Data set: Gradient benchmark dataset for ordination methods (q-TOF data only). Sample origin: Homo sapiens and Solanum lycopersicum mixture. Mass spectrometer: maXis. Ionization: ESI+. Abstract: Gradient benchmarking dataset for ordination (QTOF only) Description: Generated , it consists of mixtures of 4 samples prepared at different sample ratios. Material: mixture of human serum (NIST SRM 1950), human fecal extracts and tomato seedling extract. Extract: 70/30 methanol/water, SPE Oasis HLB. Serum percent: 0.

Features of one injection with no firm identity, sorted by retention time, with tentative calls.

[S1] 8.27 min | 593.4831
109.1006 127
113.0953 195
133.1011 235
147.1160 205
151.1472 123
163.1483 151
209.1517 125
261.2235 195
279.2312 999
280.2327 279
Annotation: Tentative composition C36H65O6+. A better scan would help confirm this.
Peak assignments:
- 279.2312 C18H31O2+
- 163.1483 C12H19+
- 133.1011 C10H13+
- 109.1006 C8H13+

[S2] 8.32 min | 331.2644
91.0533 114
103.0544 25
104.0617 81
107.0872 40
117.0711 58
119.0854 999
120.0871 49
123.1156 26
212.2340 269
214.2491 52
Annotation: Likely formula C20H36O2 ([M+Na]+, ion C20H36NaO2+). A better scan would help confirm this.
Peak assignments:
- 119.0854 C9H11+
- 117.0711 C9H9+

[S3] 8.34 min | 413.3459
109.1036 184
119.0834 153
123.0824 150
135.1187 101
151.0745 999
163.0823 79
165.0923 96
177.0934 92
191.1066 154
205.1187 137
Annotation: The ion is C28H45O2+. A better scan would help confirm this.

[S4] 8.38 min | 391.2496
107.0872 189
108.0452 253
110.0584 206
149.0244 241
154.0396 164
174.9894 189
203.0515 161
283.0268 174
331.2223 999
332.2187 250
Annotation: Small ions: 108.0452 C6H6NO+. No formula scored well. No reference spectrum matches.

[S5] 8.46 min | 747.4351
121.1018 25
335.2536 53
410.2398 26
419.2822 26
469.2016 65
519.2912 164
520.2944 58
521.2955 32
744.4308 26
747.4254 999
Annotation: Small ions: 121.1018 C9H13+. No formula scored well. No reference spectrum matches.

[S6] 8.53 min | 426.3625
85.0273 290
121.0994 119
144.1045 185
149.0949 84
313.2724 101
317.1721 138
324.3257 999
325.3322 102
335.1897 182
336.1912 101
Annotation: Candidate ion formulas, none certain: C25H48NO4+ (score 0.18, explains 26%). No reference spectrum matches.

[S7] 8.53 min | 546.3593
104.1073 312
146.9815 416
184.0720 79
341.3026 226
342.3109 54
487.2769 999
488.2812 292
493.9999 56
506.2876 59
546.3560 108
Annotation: The ion is C26H54NNaO7P+. A better scan would help confirm this.

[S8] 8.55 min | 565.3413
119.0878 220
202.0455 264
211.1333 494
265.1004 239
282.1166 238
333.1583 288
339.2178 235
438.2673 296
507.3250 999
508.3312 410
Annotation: No formula scored well. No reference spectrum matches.

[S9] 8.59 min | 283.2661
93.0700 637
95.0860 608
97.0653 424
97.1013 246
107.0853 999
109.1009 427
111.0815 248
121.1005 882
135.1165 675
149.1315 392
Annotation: Likely formula C18H34O2 ([M+H]+, ion C18H35O2+). Likely class: Fatty Acyls.
Peak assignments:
- 135.1165 C10H15+ (loss of C8H20O2)
- 121.1005 C9H13+ (loss of C9H22O2)
- 111.0815 C7H11O+ (loss of C11H24O)
- 109.1009 C8H13+ (loss of C10H22O2)
- 107.0853 C8H11+ (loss of C10H24O2)
- 97.1013 C7H13+ (loss of C11H22O2)
- 97.0653 C6H9O+ (loss of C12H26O)
- 95.0860 C7H11+ (loss of C11H24O2)
- 93.0700 C7H9+ (loss of C11H26O2)

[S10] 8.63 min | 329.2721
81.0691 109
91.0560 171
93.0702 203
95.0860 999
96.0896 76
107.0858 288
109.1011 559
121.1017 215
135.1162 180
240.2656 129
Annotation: [M+H]+ of C19H36O4; a weak lead is Avocadene 1-acetate, C=CCCCCCCCCCCCC(O)CC(O)COC(C)=O or something close to it. Likely class: Fatty Acyls. A better scan would help confirm this.
Peak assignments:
- 135.1162 C10H15+ (loss of C9H22O4)
- 121.1017 C9H13+
- 109.1011 C8H13+
- 107.0858 C8H11+
- 95.0860 C7H11+
- 93.0702 C7H9+
- 81.0691 C6H9+
Structure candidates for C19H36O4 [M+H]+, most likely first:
- Avocadene 1-acetate, C=CCCCCCCCCCCCC(O)CC(O)COC(C)=O (0.62)
- [(3R,5R)-1,3-dihydroxyheptadec-16-en-5-yl] acetate, C=CCCCCCCCCCCC(CC(O)CCO)OC(C)=O (0.06)
- 3,5-dihydroxyheptadec-16-enyl acetate, C=CCCCCCCCCCCC(O)CC(O)CCOC(C)=O (0.05)
- 1,5-dihydroxyheptadec-16-en-3-yl acetate, C=CCCCCCCCCCCC(O)CC(CCO)OC(C)=O (0.03)
- other (0.24)

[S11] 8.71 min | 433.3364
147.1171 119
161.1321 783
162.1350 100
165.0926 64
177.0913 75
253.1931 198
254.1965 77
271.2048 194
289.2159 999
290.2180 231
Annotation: [M+H]+ of C27H44O4; probably Chlorogenin, CC1CCC2(OC1)OC1CC3C4CC(O)C5CC(O)CCC5(C)C4CCC3(C)C1C2C or a near isomer. Likely class: Prenol lipids.
Peak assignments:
- 289.2159 C19H29O2+ (loss of C8H16O2)
- 177.0913 C11H13O2+
- 161.1321 C12H17+
- 147.1171 C11H15+
Structure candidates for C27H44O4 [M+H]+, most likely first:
- Gitogenin, CC1CCC2(OC1)OC1CC3C4CCC5CC(O)C(O)CC5(C)C4CCC3(C)C1C2C (0.30)
- 5beta-spirostan-1beta,3alpha-diol, CC1CCC2(OC1)OC1CC3C4CCC5CC(O)CC(O)C5(C)C4CCC3(C)C1C2C (0.09)
- Digalogenin, CC1CCC2(OC1)OC1C(O)C3C4CCC5CC(O)CCC5(C)C4CCC3(C)C1C2C (0.08)
- CC1CCC2(OC1)OC1CC3C4CCC5C(O)C(O)CCC5(C)C4CCC3(C)C1C2C (0.07)
- Chlorogenin, CC1CCC2(OC1)OC1CC3C4CC(O)C5CC(O)CCC5(C)C4CCC3(C)C1C2C (0.06)
- other (0.40)

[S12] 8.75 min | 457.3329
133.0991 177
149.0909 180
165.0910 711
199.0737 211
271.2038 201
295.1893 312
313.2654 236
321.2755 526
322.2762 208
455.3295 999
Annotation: No formula scored well. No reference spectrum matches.

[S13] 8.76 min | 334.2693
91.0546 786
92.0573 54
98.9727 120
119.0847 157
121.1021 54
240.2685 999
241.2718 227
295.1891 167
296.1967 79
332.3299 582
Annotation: Small ions: 121.1021 C9H13+, 91.0546 C7H7+. No formula scored well. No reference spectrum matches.

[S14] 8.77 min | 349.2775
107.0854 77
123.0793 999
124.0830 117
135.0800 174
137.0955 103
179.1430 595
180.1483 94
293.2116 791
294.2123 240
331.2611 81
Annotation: Precursor loses C4H8 to 293.2116. Small ions: 107.0854 C8H11+. No formula scored well. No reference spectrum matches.

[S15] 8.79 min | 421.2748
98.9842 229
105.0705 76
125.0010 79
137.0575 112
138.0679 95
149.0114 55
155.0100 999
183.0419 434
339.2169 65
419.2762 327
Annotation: Likely formula C21H41O6P ([M+H]+, ion C21H42O6P+).
Peak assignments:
- 183.0419 C5H12O5P+
- 155.0100 C3H8O5P+
- 125.0010 C2H6O4P+
- 105.0705 C8H9+
- 98.9842 H4O4P+
Structure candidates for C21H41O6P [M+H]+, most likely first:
- CCCCCCCC=CCCCCCCCCC1OCC(COP(=O)(O)O)O1 (0.22)
- CCCCCCCCC=CCCCCCCCC1OCC(COP(=O)(O)O)O1 (0.14)
- CPA(18:0/0:0), CCCCCCCCCCCCCCCCCC(=O)OCC1COP(=O)(O)O1 (0.11)
- other (0.53)

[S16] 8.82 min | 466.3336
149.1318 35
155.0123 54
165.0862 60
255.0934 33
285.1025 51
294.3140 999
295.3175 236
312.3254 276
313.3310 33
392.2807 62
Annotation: Tentative composition C23H49NO6P+. This spectrum alone may not be enough to confirm it.

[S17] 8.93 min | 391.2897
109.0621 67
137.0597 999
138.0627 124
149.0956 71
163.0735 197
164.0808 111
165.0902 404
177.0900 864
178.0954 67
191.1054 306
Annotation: Tentative composition C24H39O4+. A better scan would help confirm this.

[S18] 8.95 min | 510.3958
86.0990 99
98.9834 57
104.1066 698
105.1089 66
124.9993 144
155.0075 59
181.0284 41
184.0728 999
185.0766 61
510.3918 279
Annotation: Likely the lipid LPC O-18:0 (C26H56NO6P, [M+H]+).
Peak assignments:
- 510.3918 C26H57NO6P+ precursor
- 184.0728 C5H15NO4P+
- 124.9993 C2H6O4P+
- 104.1066 C5H14NO+
- 98.9834 H4O4P+

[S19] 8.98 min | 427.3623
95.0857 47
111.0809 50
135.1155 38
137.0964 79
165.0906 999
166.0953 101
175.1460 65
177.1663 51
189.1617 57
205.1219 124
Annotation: Tentative composition C29H47O2+. Likely class: Prenol lipids.
Peak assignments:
- 205.1219 C13H17O2+
- 165.0906 C10H13O2+
- 137.0964 C9H13O+
- 111.0809 C7H11O+
- 95.0857 C7H11+
Structure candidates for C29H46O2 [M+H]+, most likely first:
- CC(C)=CCCC(C)=CCCC(C)CCCC1(C)CCc2c(C)c(O)c(C)c(C)c2O1 (0.45)
- CC(C)=CCCC(C)=CCCC(C)=CCCC(C)CCc1c(C)c(O)c(C)c(C)c1O (0.04)
- other (0.51)

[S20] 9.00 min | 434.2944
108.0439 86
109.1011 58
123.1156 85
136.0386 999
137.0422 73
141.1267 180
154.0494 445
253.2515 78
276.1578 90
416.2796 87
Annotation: The ion is C25H40NO5+. A better scan would help confirm this.

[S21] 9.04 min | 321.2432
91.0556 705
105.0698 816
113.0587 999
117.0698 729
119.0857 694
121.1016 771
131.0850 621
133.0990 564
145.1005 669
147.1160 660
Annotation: Small ions: 121.1016 C9H13+, 119.0857 C9H11+, 117.0698 C9H9+, 105.0698 C8H9+. No formula scored well. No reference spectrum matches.

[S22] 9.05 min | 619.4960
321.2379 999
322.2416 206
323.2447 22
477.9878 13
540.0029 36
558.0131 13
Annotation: Tentative composition C36H68NaO6+. A better scan would help confirm this.

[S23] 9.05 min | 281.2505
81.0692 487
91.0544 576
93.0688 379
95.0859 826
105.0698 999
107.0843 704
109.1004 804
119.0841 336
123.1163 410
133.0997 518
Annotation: The ion is C18H33O2+. A better scan would help confirm this.

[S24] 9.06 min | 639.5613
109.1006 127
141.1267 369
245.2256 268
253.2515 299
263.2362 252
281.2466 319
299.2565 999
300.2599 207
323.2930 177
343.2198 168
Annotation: Small ions: 109.1006 C8H13+. No formula scored well. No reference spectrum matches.

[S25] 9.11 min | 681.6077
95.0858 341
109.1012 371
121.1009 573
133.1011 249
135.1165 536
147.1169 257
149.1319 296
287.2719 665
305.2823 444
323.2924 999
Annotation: Small ions: 147.1169 C11H15+, 135.1165 C10H15+, 133.1011 C10H13+, 121.1009 C9H13+, 109.1012 C8H13+, 95.0858 C7H11+. No formula scored well. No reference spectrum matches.

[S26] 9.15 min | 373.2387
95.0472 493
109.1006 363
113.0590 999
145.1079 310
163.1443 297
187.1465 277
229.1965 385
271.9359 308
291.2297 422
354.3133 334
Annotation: Small ions: 163.1443 C7H19N2O2+, 145.1079 C5H13N4O+. No formula scored well. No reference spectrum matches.

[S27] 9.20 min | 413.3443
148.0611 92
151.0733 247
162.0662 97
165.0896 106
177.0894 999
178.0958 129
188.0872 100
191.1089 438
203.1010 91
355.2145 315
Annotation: Tentative composition C28H45O2+. A better scan would help confirm this. Some main peaks are unassigned, so the spectrum may be mixed.

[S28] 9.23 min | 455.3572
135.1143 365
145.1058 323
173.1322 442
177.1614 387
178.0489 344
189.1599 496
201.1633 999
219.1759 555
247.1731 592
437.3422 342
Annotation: Precursor loses H2O to 437.3422. Small ions: 173.1322 C13H17+. No formula scored well. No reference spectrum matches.

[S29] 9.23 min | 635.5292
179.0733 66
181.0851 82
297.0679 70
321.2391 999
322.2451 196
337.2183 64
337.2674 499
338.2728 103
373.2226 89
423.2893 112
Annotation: Tentative composition C39H71O6+. A better scan would help confirm this. Some main peaks are unassigned, so the spectrum may be mixed.

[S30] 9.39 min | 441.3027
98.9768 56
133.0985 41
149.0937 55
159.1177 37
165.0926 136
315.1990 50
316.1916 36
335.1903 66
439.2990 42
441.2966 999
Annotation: Tentative composition C26H42NaO4+. A better scan would help confirm this.
